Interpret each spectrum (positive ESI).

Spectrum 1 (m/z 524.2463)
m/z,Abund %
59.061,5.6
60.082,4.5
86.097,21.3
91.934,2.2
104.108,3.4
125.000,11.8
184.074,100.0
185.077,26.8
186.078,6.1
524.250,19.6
Small ions: 86.097 C5H12N+, 59.061 C2H7N2+. RT 3.8 min.

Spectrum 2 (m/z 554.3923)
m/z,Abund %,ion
60.082,4.8,C3H10N+
86.097,20.6,C5H12N+
104.108,78.7,C5H14NO+
125.000,8.2,
184.074,100.0,
185.077,2.8,
313.274,2.5,
478.330,7.8,C24H49NO6P+ loss of C2H8N2O
496.340,71.8,C24H51NO7P+ loss of C2H6N2
497.343,10.6,
Likely formula C26H53N2O7P ([M+NH4]+, ion C26H57N3O7P+). Confidence 0.72. RT 3.9 min.

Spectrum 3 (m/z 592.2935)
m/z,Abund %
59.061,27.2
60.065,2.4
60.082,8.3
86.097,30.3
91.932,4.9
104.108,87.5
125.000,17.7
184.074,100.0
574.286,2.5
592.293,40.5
Small ions: 104.108 C5H14NO+, 86.097 C5H12N+, 60.082 C3H10N+, 59.061 C2H7N2+. Commonly read as 104.108 (choline), though other structures fit. RT 3.9 min.

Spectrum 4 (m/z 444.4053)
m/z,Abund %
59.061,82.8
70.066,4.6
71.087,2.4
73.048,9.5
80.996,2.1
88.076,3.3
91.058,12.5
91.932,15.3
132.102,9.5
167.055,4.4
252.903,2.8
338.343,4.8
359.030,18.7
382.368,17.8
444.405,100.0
Small ions: 70.066 C4H8N+, 59.061 C2H7N2+. RT 3.9 min.

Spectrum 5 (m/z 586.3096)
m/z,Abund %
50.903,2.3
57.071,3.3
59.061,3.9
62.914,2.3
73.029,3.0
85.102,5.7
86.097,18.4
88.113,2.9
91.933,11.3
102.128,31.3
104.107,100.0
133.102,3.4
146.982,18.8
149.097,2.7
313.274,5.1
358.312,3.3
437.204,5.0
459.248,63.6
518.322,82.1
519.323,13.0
Small ions: 104.107 C5H14NO+, 102.128 C6H16N+, 86.097 C5H12N+, 85.102 C6H13+. Commonly read as 104.107 (choline), 86.097 (leucine or isoleucine immonium), though other structures fit. Candidate ion formulas, none certain: C25H48NO14+ (83% of fragment height). RT 3.9 min.

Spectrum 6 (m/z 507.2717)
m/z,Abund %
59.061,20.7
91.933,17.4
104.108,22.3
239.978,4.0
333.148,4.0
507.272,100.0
Ion formula probably C29H40NaO6+. Another ion of the same compound would help confirm this. RT 3.9 min.

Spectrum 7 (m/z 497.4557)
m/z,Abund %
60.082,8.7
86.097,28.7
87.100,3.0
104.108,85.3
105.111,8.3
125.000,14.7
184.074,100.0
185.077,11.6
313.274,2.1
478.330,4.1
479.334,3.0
Small ions: 104.108 C5H14NO+, 86.097 C5H12N+, 60.082 C3H10N+. Commonly read as 104.108 (choline), though other structures fit. RT 3.9 min.

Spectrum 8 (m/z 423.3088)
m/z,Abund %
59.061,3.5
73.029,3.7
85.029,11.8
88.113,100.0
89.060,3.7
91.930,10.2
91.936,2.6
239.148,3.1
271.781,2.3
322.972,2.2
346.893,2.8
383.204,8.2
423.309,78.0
Small ions: 88.113 C5H14N+, 85.029 C4H5O2+. RT 3.9 min.

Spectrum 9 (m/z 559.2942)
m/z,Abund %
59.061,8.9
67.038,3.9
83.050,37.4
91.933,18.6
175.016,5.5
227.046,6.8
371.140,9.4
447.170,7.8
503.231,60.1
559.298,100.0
Precursor loses C4H8 to 503.231. Small ions: 59.061 C2H7N2+. RT 3.9 min.

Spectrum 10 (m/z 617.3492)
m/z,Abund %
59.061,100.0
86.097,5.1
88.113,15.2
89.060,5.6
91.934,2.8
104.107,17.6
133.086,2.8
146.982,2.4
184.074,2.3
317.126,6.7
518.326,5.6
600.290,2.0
Small ions: 104.107 C5H14NO+, 89.060 C4H9O2+, 88.113 C5H14N+, 86.097 C5H12N+, 59.061 C2H7N2+. Commonly read as 104.107 (choline), though other structures fit. RT 4.0 min.

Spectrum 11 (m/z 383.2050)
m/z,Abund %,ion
57.071,7.4,C4H9+
59.050,5.5,C3H7O+
59.061,6.3,
69.071,7.3,C5H9+
71.087,7.2,C5H11+
81.071,35.5,C6H9+
83.086,4.2,C6H11+
85.102,3.7,C6H13+
87.045,6.9,C4H7O2+
91.931,12.8,
95.086,7.0,C7H11+
97.102,4.9,C7H13+
103.076,22.3,C5H11O2+
107.086,3.5,C8H11+
109.102,3.7,C8H13+
119.086,5.0,C9H11+
141.127,3.5,C9H17O+
157.101,4.9,C12H13+
163.977,3.3,
227.127,3.4,
327.142,11.2,C14H24NaO7+ loss of C4H8
383.204,100.0,C18H32NaO7+ (precursor)
[M+Na]+ of C18H32O7; best candidate, uncertain: Tributyl citrate, CCCCOC(=O)CC(O)(CC(=O)OCCCC)C(=O)OCCCC. This scan alone may not settle the call. Confidence 0.61. RT 4.0 min.
Ranked candidates for C18H32O7 [M+Na]+: Tributyl citrate, CCCCOC(=O)CC(O)(CC(=O)OCCCC)C(=O)OCCCC: 0.61; not listed: 0.39

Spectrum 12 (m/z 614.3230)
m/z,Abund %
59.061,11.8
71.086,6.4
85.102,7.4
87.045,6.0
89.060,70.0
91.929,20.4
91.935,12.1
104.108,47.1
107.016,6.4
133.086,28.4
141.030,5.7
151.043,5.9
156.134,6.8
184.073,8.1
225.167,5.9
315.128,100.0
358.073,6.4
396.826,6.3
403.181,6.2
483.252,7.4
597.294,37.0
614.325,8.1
Small ions: 104.108 C5H14NO+, 89.060 C4H9O2+, 87.045 C4H7O2+, 85.102 C6H13+, 71.086 C5H11+, 59.061 C2H7N2+. Commonly read as 104.108 (choline), 89.060 (polyethylene glycol unit), though other structures fit. RT 4.0 min.

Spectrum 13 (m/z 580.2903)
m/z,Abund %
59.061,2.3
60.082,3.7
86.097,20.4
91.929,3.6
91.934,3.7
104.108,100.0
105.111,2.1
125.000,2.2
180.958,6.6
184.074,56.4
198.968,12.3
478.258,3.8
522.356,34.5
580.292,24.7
Small ions: 104.108 C5H14NO+, 86.097 C5H12N+. Commonly read as 104.108 (choline), though other structures fit. RT 4.0 min.

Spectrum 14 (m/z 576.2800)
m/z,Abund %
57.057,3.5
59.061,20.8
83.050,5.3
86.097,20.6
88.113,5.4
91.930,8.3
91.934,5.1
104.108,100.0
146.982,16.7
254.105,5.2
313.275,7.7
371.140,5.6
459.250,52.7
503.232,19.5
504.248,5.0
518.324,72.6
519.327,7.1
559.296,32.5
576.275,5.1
Small ions: 104.108 C5H14NO+, 88.113 C5H14N+, 86.097 C5H12N+, 59.061 C2H7N2+. Commonly read as 104.108 (choline), 86.097 (leucine or isoleucine immonium), though other structures fit. RT 4.0 min.

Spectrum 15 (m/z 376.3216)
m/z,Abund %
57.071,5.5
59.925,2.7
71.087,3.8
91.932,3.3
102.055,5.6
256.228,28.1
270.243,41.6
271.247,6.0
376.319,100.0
Candidate ion formulas, none certain: C24H42NO2+ (76% of fragment height). Top candidate: [M+H]+ of C24H41NO2. Under C24H42NO2+: fragments: 270.243 C16H32NO2+, 256.228 C15H30NO2+, 102.055 C4H8NO2+, 71.087 C5H11+, 57.071 C4H9+. RT 4.0 min.

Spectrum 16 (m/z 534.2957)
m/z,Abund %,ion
59.061,18.4,
63.952,3.9,
86.097,26.6,C5H12N+
87.889,3.8,
88.113,17.7,C5H14N+
91.931,21.6,
102.128,5.8,C6H16N+
104.108,100.0,C5H14NO+
119.086,26.9,C9H11+
170.883,4.7,
359.781,4.2,
378.884,4.2,
391.004,4.8,
475.222,24.8,C21H41KO7P+ loss of C3H9N
534.296,68.0,C24H50KNO7P+ (precursor)
Probably LPC 16:0, C24H50NO7P, as [M+K]+. Confidence 0.81. RT 4.0 min.

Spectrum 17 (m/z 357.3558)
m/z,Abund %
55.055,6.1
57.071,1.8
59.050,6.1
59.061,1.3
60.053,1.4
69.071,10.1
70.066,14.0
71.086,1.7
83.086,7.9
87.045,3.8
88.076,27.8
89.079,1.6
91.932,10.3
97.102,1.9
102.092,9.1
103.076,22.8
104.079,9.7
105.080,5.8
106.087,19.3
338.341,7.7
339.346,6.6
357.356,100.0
Precursor loses H2O to 339.346. Small ions: 106.087 C4H12NO2+, 97.102 C7H13+, 88.076 C4H10NO+, 87.045 C4H7O2+, 83.086 C6H11+, 71.086 C5H11+, 70.066 C4H8N+, 69.071 C5H9+, 59.050 C3H7O+, 57.071 C4H9+, 55.055 C4H7+. Commonly read as 70.066 (proline immonium), though other structures fit. Candidate ion formulas, none certain: C20H45N4O+ (75% of fragment height). RT 4.0 min.

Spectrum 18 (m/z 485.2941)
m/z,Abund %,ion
57.071,8.3,C4H9+
59.061,12.1,
71.086,4.6,C5H11+
85.102,2.9,
91.055,15.4,C7H7+ benzyl/tropylium
101.060,2.7,
105.071,3.3,
111.044,2.3,
133.102,100.0,C10H13+
134.105,3.7,
147.066,2.3,
149.097,3.2,
171.102,2.5,
[M+H]+ of C29H40O6, probably CCCc1ccc(C2OC(C(O)CO)C3OC(c4ccc(CCC)cc4)OC(CCC)C3O2)cc1. Confidence 0.74. RT 4.0 min.
Ranked candidates for C29H40O6 [M+H]+: CCCc1ccc(C2OC(C(O)CO)C3OC(c4ccc(CCC)cc4)OC(CCC)C3O2)cc1: 0.74; not listed: 0.26

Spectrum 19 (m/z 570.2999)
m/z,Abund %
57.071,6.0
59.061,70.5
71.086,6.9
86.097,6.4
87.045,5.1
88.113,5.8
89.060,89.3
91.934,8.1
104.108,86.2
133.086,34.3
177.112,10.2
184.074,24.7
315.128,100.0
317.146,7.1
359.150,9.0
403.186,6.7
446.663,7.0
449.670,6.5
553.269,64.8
Small ions: 104.108 C5H14NO+, 89.060 C4H9O2+, 88.113 C5H14N+, 87.045 C4H7O2+, 86.097 C5H12N+, 71.086 C5H11+, 59.061 C2H7N2+, 57.071 C4H9+. Commonly read as 104.108 (choline), 89.060 (polyethylene glycol unit), though other structures fit. RT 4.0 min.

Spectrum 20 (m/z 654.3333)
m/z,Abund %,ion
57.071,16.0,C4H9+
83.050,20.0,C5H7O+
91.055,2.7,
91.931,2.6,
104.108,4.1,
141.070,3.8,
147.117,19.8,C11H15+
159.080,2.6,
175.016,3.4,
227.046,3.6,
239.047,8.3,
337.024,48.1,
338.029,3.1,
393.087,24.5,C15H23O8P2+
413.055,2.5,
469.118,10.0,C21H27O8P2+ loss of C12H27N
525.181,43.3,C25H35O8P2+ loss of C8H19N
526.187,6.5,
581.244,73.5,C29H43O8P2+ loss of C4H11N
582.247,15.1,
637.306,100.0,C33H51O8P2+ loss of NH3
638.309,22.5,
[M+NH4]+ of C33H50O8P2; best candidate, uncertain: CC(C)(C)c1ccc(OP2(=O)OCC3(CO2)COP(=O)(Oc2ccc(C(C)(C)C)cc2C(C)(C)C)OC3)c(C(C)(C)C)c1. Confidence 0.50. RT 4.0 min.
Ranked candidates for C33H50O8P2 [M+NH4]+: CC(C)(C)c1ccc(OP2(=O)OCC3(CO2)COP(=O)(Oc2ccc(C(C)(C)C)cc2C(C)(C)C)OC3)c(C(C)(C)C)c1: 0.50; not listed: 0.50

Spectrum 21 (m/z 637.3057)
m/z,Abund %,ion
57.071,34.4,C4H9+
83.050,50.0,C5H7O+
91.055,3.5,
91.933,3.5,
104.107,11.0,
141.070,6.1,C11H9+
147.117,44.8,C11H15+
151.016,3.7,
159.081,2.8,
163.016,6.4,C5H8O4P+
175.016,7.2,C6H8O4P+
227.048,9.9,C10H12O4P+
239.046,12.5,
337.024,86.7,
393.087,42.3,C15H23O8P2+
469.119,21.6,C21H27O8P2+ loss of C12H24
518.324,3.7,
525.180,63.1,C25H35O8P2+ loss of C8H16
526.184,8.4,
581.244,100.0,C29H43O8P2+ loss of C4H8
582.247,19.3,
637.307,98.2,C33H51O8P2+ (precursor)
Ion formula probably C33H51O8P2+. Confidence 0.66. RT 4.1 min.

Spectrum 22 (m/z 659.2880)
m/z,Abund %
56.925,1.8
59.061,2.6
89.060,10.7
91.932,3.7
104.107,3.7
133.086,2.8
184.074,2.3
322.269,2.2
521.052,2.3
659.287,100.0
[M+Na]+ of C33H50O8P2; best candidate, uncertain: CC(C)(C)c1ccc(OP2(=O)OCC3(CO2)COP(=O)(Oc2ccc(C(C)(C)C)cc2C(C)(C)C)OC3)c(C(C)(C)C)c1. Another ion of the same compound would help confirm this. Confidence 0.60. RT 4.1 min.

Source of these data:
Sample origin: Homo sapiens
Acquired on: Q-Exactive
Preparation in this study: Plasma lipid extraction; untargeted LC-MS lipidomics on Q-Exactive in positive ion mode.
Clinical group: early-stage lung cancer
Method: positive mode LC-MS, Q-Exactive
Material: plasma
Dataset: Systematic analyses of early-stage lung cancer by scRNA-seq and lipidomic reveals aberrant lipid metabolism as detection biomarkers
